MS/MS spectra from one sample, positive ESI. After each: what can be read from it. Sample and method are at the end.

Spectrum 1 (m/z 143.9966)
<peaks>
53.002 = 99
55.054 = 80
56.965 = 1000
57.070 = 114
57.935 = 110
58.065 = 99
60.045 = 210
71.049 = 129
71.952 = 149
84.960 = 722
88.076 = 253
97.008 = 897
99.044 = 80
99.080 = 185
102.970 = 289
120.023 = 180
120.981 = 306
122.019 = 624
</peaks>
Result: No confident match or formula. Observed at 2.2 min.

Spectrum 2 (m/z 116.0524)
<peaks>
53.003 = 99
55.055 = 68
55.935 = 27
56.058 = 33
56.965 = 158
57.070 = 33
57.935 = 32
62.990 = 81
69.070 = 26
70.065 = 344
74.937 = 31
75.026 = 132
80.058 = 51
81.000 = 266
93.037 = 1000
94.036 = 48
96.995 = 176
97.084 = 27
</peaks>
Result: Probably not a sample metabolite as such: aluminium adduct ion, AlC3H9N2O+. This scan alone may not settle the call. Confidence 0.73. Observed at 2.2 min.

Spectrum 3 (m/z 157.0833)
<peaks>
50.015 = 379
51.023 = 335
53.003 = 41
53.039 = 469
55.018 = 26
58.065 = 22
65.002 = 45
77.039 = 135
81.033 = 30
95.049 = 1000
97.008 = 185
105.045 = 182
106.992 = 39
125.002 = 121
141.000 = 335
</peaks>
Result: Ion formula probably C6H14NaO3+. The call may need more than this one scan. Observed at 2.2 min.

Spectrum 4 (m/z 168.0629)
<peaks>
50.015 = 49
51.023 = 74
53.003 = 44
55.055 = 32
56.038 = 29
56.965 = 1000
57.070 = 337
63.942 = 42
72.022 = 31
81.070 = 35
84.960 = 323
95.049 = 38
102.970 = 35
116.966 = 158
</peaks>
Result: Ion formula probably C6H11NNaO3+. Another ion of the same compound would help confirm this. Some main peaks are unassigned, so the spectrum may be mixed. Observed at 2.2 min.

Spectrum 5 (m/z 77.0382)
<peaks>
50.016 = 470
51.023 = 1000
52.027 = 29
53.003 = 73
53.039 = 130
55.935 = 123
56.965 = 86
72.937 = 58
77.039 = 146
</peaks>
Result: Tentatively Phenol, Oc1ccccc1 (C6H6O, [M+H-H2O]+). Confidence 0.68. Observed at 2.2 min.
Peak formulas, by exact mass: 50.016 = C4H2+•; 51.023 = C4H3+ (C2H2 lost); 77.039 = C6H5+ (precursor)
Ranked candidates for C6H6O [M+H-H2O]+: Phenol, Oc1ccccc1 68%; other 32%

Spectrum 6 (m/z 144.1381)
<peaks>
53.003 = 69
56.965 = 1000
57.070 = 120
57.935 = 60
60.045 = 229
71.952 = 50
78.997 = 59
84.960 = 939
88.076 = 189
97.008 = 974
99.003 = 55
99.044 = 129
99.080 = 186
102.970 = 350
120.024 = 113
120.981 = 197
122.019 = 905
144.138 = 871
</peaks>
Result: Ion formula probably C8H18NO+. The call may need more than this one scan. Some main peaks are unassigned, so the spectrum may be mixed. Observed at 2.2 min.

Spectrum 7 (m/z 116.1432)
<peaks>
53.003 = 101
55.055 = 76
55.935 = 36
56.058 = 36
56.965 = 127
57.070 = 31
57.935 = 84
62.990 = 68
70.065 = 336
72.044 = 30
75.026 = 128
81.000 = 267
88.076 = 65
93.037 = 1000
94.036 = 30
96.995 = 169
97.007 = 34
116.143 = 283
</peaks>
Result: No annotation. Observed at 2.2 min.

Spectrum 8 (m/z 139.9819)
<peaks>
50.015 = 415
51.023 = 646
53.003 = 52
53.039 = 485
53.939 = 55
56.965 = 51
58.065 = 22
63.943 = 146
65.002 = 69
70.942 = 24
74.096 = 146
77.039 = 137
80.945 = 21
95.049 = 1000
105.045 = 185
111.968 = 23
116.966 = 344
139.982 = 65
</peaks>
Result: Unknown. Observed at 2.2 min.

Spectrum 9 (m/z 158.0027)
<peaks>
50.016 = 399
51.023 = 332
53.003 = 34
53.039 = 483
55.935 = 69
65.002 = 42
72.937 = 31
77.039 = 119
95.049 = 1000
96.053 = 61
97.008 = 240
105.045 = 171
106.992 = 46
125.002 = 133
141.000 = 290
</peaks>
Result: Unassigned. Observed at 2.2 min.

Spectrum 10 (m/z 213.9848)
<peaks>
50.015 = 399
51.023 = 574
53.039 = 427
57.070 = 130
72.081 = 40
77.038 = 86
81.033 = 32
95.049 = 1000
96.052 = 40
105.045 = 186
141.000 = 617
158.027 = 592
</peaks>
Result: No annotation. Observed at 2.2 min.

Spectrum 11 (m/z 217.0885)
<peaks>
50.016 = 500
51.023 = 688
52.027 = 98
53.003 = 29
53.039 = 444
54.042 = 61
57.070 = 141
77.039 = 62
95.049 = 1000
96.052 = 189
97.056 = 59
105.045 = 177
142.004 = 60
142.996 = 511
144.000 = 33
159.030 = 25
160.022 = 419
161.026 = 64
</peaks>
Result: By mass alone: 95.049 C6H7O+, 57.070 C4H9+, 53.039 C4H5+, 51.023 C4H3+. Observed at 2.2 min.

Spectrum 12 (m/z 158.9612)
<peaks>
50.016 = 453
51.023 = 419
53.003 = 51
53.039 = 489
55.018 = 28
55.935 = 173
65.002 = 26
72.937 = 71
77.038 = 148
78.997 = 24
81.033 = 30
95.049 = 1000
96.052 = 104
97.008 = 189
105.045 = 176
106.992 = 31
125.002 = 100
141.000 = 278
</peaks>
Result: Probably not a sample metabolite as such: iron adduct ion, FeC3H5NO3+. This scan alone may not settle the call. Confidence 0.95. Observed at 2.2 min.

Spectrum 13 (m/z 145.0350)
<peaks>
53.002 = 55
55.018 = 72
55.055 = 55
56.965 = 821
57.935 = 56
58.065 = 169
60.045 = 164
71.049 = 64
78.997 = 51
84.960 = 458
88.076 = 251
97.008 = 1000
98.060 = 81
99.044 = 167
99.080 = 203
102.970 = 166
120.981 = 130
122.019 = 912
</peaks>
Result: By mass alone: 99.044 C5H7O2+. Observed at 2.3 min.

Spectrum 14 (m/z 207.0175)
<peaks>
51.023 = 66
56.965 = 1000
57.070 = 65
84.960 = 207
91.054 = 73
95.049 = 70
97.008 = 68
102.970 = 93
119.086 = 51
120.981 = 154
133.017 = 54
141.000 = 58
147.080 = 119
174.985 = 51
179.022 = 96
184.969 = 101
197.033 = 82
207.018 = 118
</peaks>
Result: Probably not a sample metabolite as such: calcium adduct ion, CaC5H11O6+. Confidence 0.69. Observed at 2.3 min.

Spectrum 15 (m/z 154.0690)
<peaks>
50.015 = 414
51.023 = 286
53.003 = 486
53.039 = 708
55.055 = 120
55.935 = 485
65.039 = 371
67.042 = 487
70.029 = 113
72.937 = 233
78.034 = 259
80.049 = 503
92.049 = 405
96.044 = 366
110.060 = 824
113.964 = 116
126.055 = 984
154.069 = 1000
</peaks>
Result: Likely N1-Methyl-2-pyridone-5-carboxamide, Cn1cc(C(N)=O)ccc1=O (C7H8N2O2, [M+H]+). Class: Pyridines and derivatives. What was isolated is the M+1 isotope of that ion. Confidence 0.85. Observed at 2.3 min.

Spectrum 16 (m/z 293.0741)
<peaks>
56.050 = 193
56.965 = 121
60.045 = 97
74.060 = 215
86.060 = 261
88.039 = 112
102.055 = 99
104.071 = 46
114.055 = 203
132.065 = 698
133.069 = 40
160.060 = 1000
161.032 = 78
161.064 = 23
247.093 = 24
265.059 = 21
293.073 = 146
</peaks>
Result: Ion formula probably C11H14N2NaO6+. The call may need more than this one scan. Confidence 0.61. Observed at 2.3 min.
Peak formulas, by exact mass: 56.050 = C3H6N+; 60.045 = C2H6NO+; 74.060 = C3H8NO+; 86.060 = C4H8NO+; 88.039 = C3H6NO2+; 102.055 = C4H8NO2+ (C7H6NNaO4 lost); 104.071 = C4H10NO2+ (C7H4NNaO4 lost); 114.055 = C5H8NO2+ (C6H6NNaO4 lost); 132.065 = C5H10NO3+ (C6H4NNaO3 lost); 160.060 = C6H10NO4+ (C5H4NNaO2 lost); 161.032 = C6H6N2NaO2+ (C5H8O4 lost); 293.073 = C11H14N2NaO6+ (precursor)

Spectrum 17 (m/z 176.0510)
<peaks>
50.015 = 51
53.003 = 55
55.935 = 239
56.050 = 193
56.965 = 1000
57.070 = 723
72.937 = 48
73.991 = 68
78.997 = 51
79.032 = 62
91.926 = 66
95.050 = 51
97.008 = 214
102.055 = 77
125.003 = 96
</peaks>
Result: By mass alone: 57.070 C4H9+, 56.050 C3H6N+. Observed at 2.3 min.

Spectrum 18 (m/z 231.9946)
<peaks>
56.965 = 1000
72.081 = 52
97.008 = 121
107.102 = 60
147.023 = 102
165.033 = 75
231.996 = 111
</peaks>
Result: Reads as inorganic or metal-containing ion. This scan alone may not settle the call. Confidence 0.78. Observed at 2.3 min.

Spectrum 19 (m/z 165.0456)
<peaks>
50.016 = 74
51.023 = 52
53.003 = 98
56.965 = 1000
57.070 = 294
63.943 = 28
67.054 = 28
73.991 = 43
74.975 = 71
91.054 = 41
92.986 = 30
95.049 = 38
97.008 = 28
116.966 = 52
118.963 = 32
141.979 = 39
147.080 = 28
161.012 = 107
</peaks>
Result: By mass alone: 51.023 C4H3+. Observed at 2.3 min.

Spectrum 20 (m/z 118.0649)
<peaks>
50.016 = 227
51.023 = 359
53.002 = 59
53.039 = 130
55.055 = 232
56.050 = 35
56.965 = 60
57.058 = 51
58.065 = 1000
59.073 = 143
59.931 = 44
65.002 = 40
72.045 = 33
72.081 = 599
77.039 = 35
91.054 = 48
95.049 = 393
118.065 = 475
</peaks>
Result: The ion is C8H8N+. Observed at 2.3 min.

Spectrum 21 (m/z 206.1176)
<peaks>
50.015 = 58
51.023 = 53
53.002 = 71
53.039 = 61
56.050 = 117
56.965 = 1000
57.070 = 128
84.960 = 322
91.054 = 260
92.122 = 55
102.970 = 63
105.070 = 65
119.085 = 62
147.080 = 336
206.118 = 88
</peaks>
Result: The ion is C12H16NO2+. This scan alone may not settle the call. Some main peaks are unassigned, so the spectrum may be mixed. Observed at 2.3 min.

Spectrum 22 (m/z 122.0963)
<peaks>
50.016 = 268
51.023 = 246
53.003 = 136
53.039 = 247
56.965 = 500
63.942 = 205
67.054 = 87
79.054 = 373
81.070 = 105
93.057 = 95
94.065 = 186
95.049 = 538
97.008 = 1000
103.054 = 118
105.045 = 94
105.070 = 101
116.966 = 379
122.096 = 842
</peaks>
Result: Ion C8H12N+, likely [M+H]+ of C8H11N; structure open. Observed at 2.3 min.

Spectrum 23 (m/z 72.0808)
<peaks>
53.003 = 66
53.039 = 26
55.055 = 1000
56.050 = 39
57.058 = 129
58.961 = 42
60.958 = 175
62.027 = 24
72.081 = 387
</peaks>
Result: The ion is C4H10N+. Confidence 1.00. Observed at 2.3 min.
Peak formulas, by exact mass: 55.055 = C4H7+ (NH3 lost); 72.081 = C4H10N+ (precursor)

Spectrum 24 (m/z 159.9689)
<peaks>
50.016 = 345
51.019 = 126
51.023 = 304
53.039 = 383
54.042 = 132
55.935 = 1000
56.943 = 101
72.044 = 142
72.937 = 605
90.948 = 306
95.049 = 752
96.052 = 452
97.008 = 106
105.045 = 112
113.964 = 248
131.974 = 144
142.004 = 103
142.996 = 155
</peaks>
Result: Probably not a sample metabolite as such: iron adduct ion, FeC3H6NO3+. Confidence 0.97. Observed at 2.3 min.

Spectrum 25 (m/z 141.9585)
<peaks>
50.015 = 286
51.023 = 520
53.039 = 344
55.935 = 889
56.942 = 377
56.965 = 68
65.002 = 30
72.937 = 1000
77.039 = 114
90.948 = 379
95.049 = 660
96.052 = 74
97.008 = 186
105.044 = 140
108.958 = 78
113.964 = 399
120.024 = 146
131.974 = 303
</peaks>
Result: Probably not a sample metabolite as such: iron adduct ion, FeC3H4NO2+. Confidence 0.97. Observed at 2.3 min.

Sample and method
Source: Homo sapiens
Instrument: Q Exactive
Study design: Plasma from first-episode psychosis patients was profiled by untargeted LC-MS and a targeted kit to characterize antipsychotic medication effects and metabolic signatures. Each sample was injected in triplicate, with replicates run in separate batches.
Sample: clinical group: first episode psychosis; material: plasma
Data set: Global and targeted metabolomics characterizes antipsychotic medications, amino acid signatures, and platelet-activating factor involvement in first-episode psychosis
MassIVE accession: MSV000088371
